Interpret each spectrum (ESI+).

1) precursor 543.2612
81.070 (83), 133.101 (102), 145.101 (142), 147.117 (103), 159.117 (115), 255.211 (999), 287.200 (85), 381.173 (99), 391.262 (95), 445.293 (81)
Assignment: Best ion formula, uncertain: C27H43O9S+. Estimated probability 0.50. tR 756 s.
Assigned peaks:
- 445.293 C27H41O5+
- 381.173 C20H29O5S+
- 287.200 C19H27O2+
- 255.211 C19H27+
- 159.117 C12H15+
- 147.117 C11H15+
- 145.101 C11H13+
- 133.101 C10H13+
- 81.070 C6H9+

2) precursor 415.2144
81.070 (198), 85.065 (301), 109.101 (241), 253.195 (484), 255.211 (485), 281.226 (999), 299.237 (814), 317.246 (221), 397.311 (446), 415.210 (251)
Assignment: Low-mass fragments fit 109.101 C8H13+, 85.065 C5H9O+, 81.070 C6H9+. No formula scored well. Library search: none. tR 756 s.

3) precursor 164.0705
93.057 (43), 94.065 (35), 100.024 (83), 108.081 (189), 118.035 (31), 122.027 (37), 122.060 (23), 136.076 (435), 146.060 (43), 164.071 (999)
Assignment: Composition C9H10NO2+; not identified further. A better scan would help confirm this. Estimated probability 0.98. tR 757 s.
Assigned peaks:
- 164.071 precursor
- 146.060 C9H8NO+
- 136.076 C8H10NO+
- 122.060 C7H8NO+
- 108.081 C7H10N+
- 94.065 C6H8N+
- 93.057 C6H7N+•

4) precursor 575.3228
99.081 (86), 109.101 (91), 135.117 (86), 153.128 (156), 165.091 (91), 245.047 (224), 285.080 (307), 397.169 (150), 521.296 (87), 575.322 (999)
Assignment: Low-mass fragments fit 165.091 C10H13O2+, 153.128 C10H17O+, 135.117 C10H15+, 109.101 C8H13+, 99.081 C6H11O+. No formula scored well. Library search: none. tR 758 s.

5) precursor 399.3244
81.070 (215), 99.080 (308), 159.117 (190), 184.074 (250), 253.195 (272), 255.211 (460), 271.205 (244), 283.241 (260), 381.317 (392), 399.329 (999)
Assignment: Low-mass fragments fit 159.117 C12H15+, 99.080 C6H11O+, 81.070 C6H9+. No formula scored well. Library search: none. tR 758 s.

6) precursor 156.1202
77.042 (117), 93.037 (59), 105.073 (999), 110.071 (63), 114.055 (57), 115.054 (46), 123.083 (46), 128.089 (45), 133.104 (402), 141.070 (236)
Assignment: No formula scored well. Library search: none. tR 759 s.

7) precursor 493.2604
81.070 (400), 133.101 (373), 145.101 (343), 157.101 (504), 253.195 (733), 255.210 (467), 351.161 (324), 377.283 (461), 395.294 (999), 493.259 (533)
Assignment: Best ion formula, uncertain: C27H41O6S+. This ion alone may not settle the call. Estimated probability 0.85. tR 759 s.
Assigned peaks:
- 493.259 precursor
- 395.294 C27H39O2+
- 351.161 C19H27O4S+
- 255.210 C19H27+
- 253.195 C19H25+
- 157.101 C12H13+
- 145.101 C11H13+
- 133.101 C10H13+
- 81.070 C6H9+

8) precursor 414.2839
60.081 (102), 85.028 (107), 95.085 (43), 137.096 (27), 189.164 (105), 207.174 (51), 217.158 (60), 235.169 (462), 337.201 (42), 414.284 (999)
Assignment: Best ion formula, uncertain: C22H40NO6+. Estimated probability 0.70. tR 762 s.
Assigned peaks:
- 414.284 precursor
- 337.201 C19H29O5+
- 235.169 C15H23O2+
- 217.158 C15H21O+
- 207.174 C14H23O+
- 189.164 C14H21+
- 137.096 C9H13O+
- 95.085 C7H11+
- 85.028 C4H5O2+
- 60.081 C3H10N+

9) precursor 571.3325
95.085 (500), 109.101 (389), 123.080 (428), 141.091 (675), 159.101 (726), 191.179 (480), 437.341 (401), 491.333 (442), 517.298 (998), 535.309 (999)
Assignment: Low-mass fragments fit 159.101 C8H15O3+, 141.091 C8H13O2+, 123.080 C8H11O+, 109.101 C8H13+, 95.085 C7H11+. No formula scored well. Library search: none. tR 765 s.

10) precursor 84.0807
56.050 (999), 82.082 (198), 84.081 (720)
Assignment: C5H10N+; most likely C5H9N as [M+H]+. No structure assigned. A better scan would help confirm this. Estimated probability 0.78. tR 765 s.
Assigned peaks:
- 84.081 precursor
- 56.050 C3H6N+
Structure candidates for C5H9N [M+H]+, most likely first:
- Pentanenitrile, CCCCC#N 0.13
- other 0.87

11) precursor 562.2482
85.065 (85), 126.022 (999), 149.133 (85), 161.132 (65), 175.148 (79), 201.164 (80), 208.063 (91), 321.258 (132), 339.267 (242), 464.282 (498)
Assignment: Low-mass fragments fit 161.132 C12H17+, 149.133 C11H17+, 85.065 C5H9O+. No formula scored well. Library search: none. tR 766 s.

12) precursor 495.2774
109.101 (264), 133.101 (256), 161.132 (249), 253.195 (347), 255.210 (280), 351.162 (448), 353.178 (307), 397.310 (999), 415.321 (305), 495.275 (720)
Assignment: Losses from the precursor: SO3 to 415.321. Tentative formulas, best first: C27H43O6S+ (96% of fragment height). If C27H43O6S+: assigned ions: 415.321 C27H43O3+, 397.310 C27H41O2+, 353.178 C19H29O4S+, 351.162 C19H27O4S+, 255.210 C19H27+, 253.195 C19H25+, 161.132 C12H17+, 133.101 C10H13+, 109.101 C8H13+. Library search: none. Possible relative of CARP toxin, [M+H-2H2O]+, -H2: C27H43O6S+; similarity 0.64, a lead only. tR 767 s.

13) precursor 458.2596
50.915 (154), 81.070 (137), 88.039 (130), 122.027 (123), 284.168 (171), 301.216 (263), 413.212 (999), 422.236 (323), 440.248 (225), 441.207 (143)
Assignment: Losses from the precursor: H2O to 440.248. Low-mass fragments fit 88.039 C3H6NO2+, 81.070 C6H9+. No formula scored well. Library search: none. tR 767 s.

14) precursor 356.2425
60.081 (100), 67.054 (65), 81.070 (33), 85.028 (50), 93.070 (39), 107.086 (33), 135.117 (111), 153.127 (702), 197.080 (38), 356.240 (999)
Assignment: Tentative formulas, best first: C19H34NO5+ (94% of fragment height). If C19H34NO5+: main product ions: 197.080 C10H13O4+, 153.127 C10H17O+, 135.117 C10H15+, 107.086 C8H11+, 93.070 C7H9+, 85.028 C4H5O2+, 81.070 C6H9+, 67.054 C5H7+, 60.081 C3H10N+. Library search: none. tR 769 s.

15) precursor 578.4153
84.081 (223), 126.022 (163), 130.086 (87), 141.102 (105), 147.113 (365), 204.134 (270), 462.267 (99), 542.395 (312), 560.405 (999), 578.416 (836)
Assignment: Tentatively CC(CCC(=O)NCC(=O)NC(CCCCN)C(=O)O)C1CCC2C3CCC4CC(O)CCC4(C)C3CC(O)C12C or a related isomer (C32H55N3O6, [M+H]+). Estimated probability 0.52. tR 769 s.
Assigned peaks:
- 578.416 precursor
- 560.405 C32H54N3O5+
- 542.395 C32H52N3O4+
- 204.134 C8H18N3O3+
- 147.113 C6H15N2O2+
- 141.102 C7H13N2O+
- 130.086 C6H12NO2+
- 84.081 C5H10N+
Structure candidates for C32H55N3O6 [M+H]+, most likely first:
- CC(CCC(=O)NCC(=O)NC(CCCCN)C(=O)O)C1CCC2C3CCC4CC(O)CCC4(C)C3CC(O)C12C 0.15
- CC(CCC(=O)NCC(=O)O)C1CCC2C3C(O)CC4CC(NC(CCCCN)C(=O)O)CCC4(C)C3CCC12C 0.09
- CC(CCC(=O)NCC(=O)NC(CCCCN)C(=O)O)C1CCC2C3CC(O)C4CC(O)CCC4(C)C3CCC12C (in silico) 0.03
- CC(CCC(=O)NCC(=O)NC(CCCCN)C(=O)O)C1CCC2C3C(O)CC4CC(O)CCC4(C)C3CCC12C (in silico) 0.03
- other 0.70

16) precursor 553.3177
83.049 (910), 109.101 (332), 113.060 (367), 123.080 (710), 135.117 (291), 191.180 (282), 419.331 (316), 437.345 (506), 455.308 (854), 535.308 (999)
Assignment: Best ion formula, uncertain: C30H49O7S+. Estimated probability 0.58. tR 770 s.
Assigned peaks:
- 535.308 C30H47O6S+
- 437.345 C27H49O2S+
- 191.180 C14H23+
- 135.117 C10H15+
- 123.080 C8H11O+
- 113.060 C6H9O2+
- 109.101 C8H13+
- 83.049 C5H7O+

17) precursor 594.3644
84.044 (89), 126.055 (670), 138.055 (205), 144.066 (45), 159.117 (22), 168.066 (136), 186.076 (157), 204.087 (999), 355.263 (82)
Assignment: Tentatively CC(=O)NC1C(OC2C=C3CC(O)CCC3(C)C3CCC4(C)C(C(C)CCC(=O)O)CCC4C23)OC(CO)C(O)C1O or a related isomer (C32H51NO9, [M+H]+). Estimated probability 0.51. tR 770 s.
Assigned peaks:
- 355.263 C24H35O2+
- 204.087 C8H14NO5+
- 186.076 C8H12NO4+
- 168.066 C8H10NO3+
- 144.066 C6H10NO3+
- 138.055 C7H8NO2+
- 126.055 C6H8NO2+
- 84.044 C4H6NO+
Structure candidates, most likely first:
- CC(=O)NC1C(OC2C=C3CC(O)CCC3(C)C3CCC4(C)C(C(C)CCC(=O)O)CCC4C23)OC(CO)C(O)C1O as [M+H]+ 0.18
- CC(=O)NC1C(OC2CCC3(C)C(C2)C(O)C(O)C2C4CCC(C(C)CCC(=O)O)C4(C)CCC23)OC(CO)C(O)C1O as [M+H-H2O]+ 0.08
- other 0.74

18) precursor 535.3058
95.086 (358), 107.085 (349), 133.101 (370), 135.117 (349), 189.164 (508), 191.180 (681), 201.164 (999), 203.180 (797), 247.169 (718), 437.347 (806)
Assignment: Low-mass fragments fit 135.117 C10H15+, 133.101 C10H13+, 107.085 C8H11+, 95.086 C7H11+. No formula scored well. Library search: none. tR 771 s.

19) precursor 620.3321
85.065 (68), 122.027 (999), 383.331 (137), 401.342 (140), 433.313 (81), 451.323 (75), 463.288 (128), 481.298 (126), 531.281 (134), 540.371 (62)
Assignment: Low-mass fragments fit 85.065 C5H9O+. No formula scored well. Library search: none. tR 771 s.

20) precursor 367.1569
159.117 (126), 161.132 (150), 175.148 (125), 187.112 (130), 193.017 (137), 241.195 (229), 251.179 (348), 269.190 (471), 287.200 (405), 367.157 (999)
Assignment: C19H27O5S+; most likely C19H26O5S as [M+H]+. No structure assigned. Estimated probability 0.78. tR 772 s.
Assigned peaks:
- 367.157 precursor
- 287.200 C19H27O2+
- 269.190 C19H25O+
- 241.195 C18H25+
- 193.017 C6H9O5S+
- 187.112 C13H15O+
- 175.148 C13H19+
- 161.132 C12H17+
- 159.117 C12H15+

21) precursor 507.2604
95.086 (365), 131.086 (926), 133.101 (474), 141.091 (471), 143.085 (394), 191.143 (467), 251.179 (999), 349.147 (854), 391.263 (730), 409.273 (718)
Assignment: C27H39O9+; most likely C27H38O9 as [M+H]+. No structure assigned. A better scan would help confirm this. Estimated probability 0.75. tR 772 s.
Assigned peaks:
- 251.179 C19H23+
- 191.143 C13H19O+
- 143.085 C11H11+
- 141.091 C8H13O2+
- 133.101 C10H13+
- 131.086 C10H11+
- 95.086 C7H11+

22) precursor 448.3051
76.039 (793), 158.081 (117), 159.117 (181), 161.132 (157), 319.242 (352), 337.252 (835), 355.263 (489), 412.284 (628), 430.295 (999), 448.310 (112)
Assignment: Tentatively glycocholic acid, CC(CCC(=O)NCC(=O)O)C1CCC2C3C(O)CC4CC(O)CCC4(C)C3CC(O)C12C (C26H43NO6, [M+H-H2O]+). Estimated probability 0.57. tR 773 s.
Assigned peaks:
- 448.310 precursor
- 430.295 C26H40NO4+
- 412.284 C26H38NO3+
- 355.263 C24H35O2+
- 337.252 C24H33O+
- 319.242 C24H31+
- 161.132 C12H17+
- 159.117 C12H15+
- 158.081 C7H12NO3+
- 76.039 C2H6NO2+
Structure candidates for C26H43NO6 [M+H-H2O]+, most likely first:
- glycocholic acid, CC(CCC(=O)NCC(=O)O)C1CCC2C3C(O)CC4CC(O)CCC4(C)C3CC(O)C12C 0.57
- CC(CCC(=O)NCC(=O)O)C1CCC2C3(O)CCC4CC(O)CCC4(C)C3CC(O)C12C 0.05
- other 0.38

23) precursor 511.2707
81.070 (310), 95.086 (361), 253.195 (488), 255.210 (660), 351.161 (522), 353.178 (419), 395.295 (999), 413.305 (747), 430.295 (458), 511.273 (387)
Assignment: C27H43O7S+; most likely C27H42O7S as [M+H]+. No structure assigned. Estimated probability 0.84. tR 774 s.
Assigned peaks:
- 511.273 precursor
- 413.305 C27H41O3+
- 353.178 C19H29O4S+
- 351.161 C19H27O4S+
- 255.210 C19H27+
- 253.195 C19H25+
- 95.086 C7H11+
- 81.070 C6H9+

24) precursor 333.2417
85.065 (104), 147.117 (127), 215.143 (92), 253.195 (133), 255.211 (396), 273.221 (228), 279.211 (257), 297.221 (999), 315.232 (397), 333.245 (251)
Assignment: Tentatively Alfaxalone, CC(=O)C1CCC2C3CCC4CC(O)CCC4(C)C3C(=O)CC12C or a related isomer (C21H32O3, [M+H]+). Estimated probability 0.66. tR 774 s.
Assigned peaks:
- 333.245 precursor
- 315.232 C21H31O2+
- 297.221 C21H29O+
- 279.211 C21H27+
- 273.221 C19H29O+
- 255.211 C19H27+
- 253.195 C19H25+
- 215.143 C15H19O+
- 147.117 C11H15+
- 85.065 C5H9O+
Structure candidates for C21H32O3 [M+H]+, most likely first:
- Alfaxalone, CC(=O)C1CCC2C3CCC4CC(O)CCC4(C)C3C(=O)CC12C 0.22
- CC(=O)C1CCC2C3CCC4CC(O)CCC4(C)C3C3OC3C12C 0.07
- CC(=O)C1CCC2C3CCC4CC(O)CCC4(C)C34OC4CC12C 0.05
- CC1OC2C(=O)C3C(CCC4CC(O)CCC43C)C3CCC1C23C 0.05
- CC(=O)C1CCC2C3CCC4CCC(O)CC4(C)C3C(=O)CC12C 0.05
- other 0.56

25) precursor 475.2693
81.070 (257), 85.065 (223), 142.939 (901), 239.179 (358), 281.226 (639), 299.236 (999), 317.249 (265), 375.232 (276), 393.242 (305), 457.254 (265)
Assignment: Best ion formula, uncertain: C27H39O7+. Estimated probability 0.80. tR 775 s.
Assigned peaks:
- 393.242 C26H33O3+
- 375.232 C26H31O2+
- 299.236 C21H31O+
- 281.226 C21H29+
- 239.179 C18H23+
- 85.065 C5H9O+
- 81.070 C6H9+

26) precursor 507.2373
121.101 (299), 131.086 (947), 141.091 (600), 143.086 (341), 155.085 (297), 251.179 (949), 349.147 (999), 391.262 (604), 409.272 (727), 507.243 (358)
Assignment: Low-mass fragments fit 155.085 C12H11+, 143.086 C11H11+, 141.091 C8H13O2+, 131.086 C10H11+, 121.101 C9H13+. No formula scored well. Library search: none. tR 776 s.

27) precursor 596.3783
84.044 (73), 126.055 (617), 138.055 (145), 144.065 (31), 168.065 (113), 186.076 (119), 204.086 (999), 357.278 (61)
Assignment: Tentatively CC(=O)NC1C(OC2CC3C4CCC(C(C)CCC(=O)O)C4(C)CCC3C3(C)CCC(O)CC23)OC(CO)C(O)C1O or a related isomer (C32H53NO9, [M+H]+). Likely class: Steroids and steroid derivatives. Estimated probability 0.52. tR 776 s.
Assigned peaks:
- 357.278 C24H37O2+
- 204.086 C8H14NO5+
- 186.076 C8H12NO4+
- 168.065 C8H10NO3+
- 138.055 C7H8NO2+
- 126.055 C6H8NO2+
- 84.044 C4H6NO+
Structure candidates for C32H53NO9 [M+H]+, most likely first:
- CC(=O)NC1C(OC2CC3C4CCC(C(C)CCC(=O)O)C4(C)CCC3C3(C)CCC(O)CC23)OC(CO)C(O)C1O 0.09
- CC(=O)NC1C(OC2CCC3(C)C(C2)CC(O)C2C3CCC3(C)C(C(C)CCC(=O)O)CCC23)OC(CO)C(O)C1O 0.08
- CC(=O)NC1C(OC2CC3CC(O)CCC3(C)C3CCC4(C)C(C(C)CCC(=O)O)CCC4C23)OC(CO)C(O)C1O 0.05
- CC(=O)NC1C(OC2CCC3(C)C(CCC4C3CC(O)C3(C)C(C(C)CCC(=O)O)CCC43)C2)OC(CO)C(O)C1O 0.05
- CC(=O)NC1C(OC2CCC3(C)C(C2)C(O)CC2C4CCC(C(C)CCC(=O)O)C4(C)CCC23)OC(CO)C(O)C1O 0.04
- other 0.69

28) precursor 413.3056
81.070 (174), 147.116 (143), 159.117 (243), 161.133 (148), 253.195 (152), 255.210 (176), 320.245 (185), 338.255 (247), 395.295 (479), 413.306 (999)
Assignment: Losses from the precursor: H2O to 395.295. Low-mass fragments fit 161.133 C12H17+, 159.117 C12H15+, 147.116 C11H15+, 81.070 C6H9+. No formula scored well. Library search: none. tR 777 s.

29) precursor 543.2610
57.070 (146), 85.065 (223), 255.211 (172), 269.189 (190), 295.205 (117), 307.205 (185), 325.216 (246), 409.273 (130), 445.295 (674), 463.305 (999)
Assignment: Losses from the precursor: SO3 to 463.305. Low-mass fragments fit 85.065 C5H9O+, 57.070 C4H9+. No formula scored well. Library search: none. tR 777 s.

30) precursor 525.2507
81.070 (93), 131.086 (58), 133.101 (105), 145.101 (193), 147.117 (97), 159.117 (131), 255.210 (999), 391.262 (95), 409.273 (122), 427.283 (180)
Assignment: Best ion formula, uncertain: C27H41O8S+. Estimated probability 0.54. tR 777 s.
Assigned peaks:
- 427.283 C27H39O4+
- 255.210 C19H27+
- 159.117 C12H15+
- 147.117 C11H15+
- 145.101 C11H13+
- 133.101 C10H13+
- 131.086 C10H11+
- 81.070 C6H9+

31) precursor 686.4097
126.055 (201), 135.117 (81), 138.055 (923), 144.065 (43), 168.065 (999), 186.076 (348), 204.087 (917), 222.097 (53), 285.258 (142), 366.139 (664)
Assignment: C35H60NO12+; most likely C35H59NO12 as [M+H]+. No structure assigned. Estimated probability 0.74. tR 778 s.
Assigned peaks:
- 366.139 C14H24NO10+
- 285.258 C21H33+
- 222.097 C8H16NO6+
- 204.087 C8H14NO5+
- 186.076 C8H12NO4+
- 168.065 C8H10NO3+
- 144.065 C6H10NO3+
- 138.055 C7H8NO2+
- 135.117 C10H15+
- 126.055 C6H8NO2+

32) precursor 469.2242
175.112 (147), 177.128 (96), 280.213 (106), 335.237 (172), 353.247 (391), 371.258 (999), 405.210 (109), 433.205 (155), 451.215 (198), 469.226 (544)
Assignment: Best ion formula, uncertain: C24H37O7S+. Estimated probability 0.54. tR 779 s.
Assigned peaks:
- 469.226 precursor
- 451.215 C24H35O6S+
- 433.205 C24H33O5S+
- 405.210 C23H33O4S+
- 371.258 C24H35O3+
- 177.128 C12H17O+
- 175.112 C12H15O+

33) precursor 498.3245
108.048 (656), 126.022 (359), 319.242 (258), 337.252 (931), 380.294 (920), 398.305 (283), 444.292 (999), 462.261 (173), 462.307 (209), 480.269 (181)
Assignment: Tentatively CC(CCC(=O)NCCS(C)=O)C1CCC2C3C(O)CC4CC(O)CCC4(C)C3CC(O)C12C (C27H47NO5S, [M+H]+). Likely class: Steroids and steroid derivatives. Estimated probability 0.54. tR 779 s.
Assigned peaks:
- 444.292 C27H42NO2S+
- 398.305 C26H40NO2+
- 380.294 C26H38NO+
- 337.252 C24H33O+
- 319.242 C24H31+
- 126.022 C2H8NO3S+
- 108.048 C3H10NOS+
Structure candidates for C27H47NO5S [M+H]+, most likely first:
- CC(CCC(=O)NCCS(C)=O)C1CCC2C3C(O)CC4CC(O)CCC4(C)C3CC(O)C12C 0.54
- other 0.46

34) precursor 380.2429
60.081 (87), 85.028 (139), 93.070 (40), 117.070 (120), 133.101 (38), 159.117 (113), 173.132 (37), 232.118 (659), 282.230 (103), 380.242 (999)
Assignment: A weak lead: CAR 14:4;O, C21H33NO5, [M+H]+. Estimated probability 0.57. tR 779 s.
Assigned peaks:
- 380.242 precursor
- 232.118 C10H18NO5+
- 173.132 C13H17+
- 159.117 C12H15+
- 133.101 C10H13+
- 117.070 C9H9+
- 93.070 C7H9+
- 85.028 C4H5O2+
- 60.081 C3H10N+

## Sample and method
Species: Homo sapiens
Preparation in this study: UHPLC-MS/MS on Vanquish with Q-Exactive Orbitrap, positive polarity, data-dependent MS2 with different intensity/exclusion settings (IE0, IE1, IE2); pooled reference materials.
Material: meconium
Method: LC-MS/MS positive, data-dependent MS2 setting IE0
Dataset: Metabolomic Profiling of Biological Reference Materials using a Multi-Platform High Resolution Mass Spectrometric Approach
Tags: Metabolomics, Biofluid
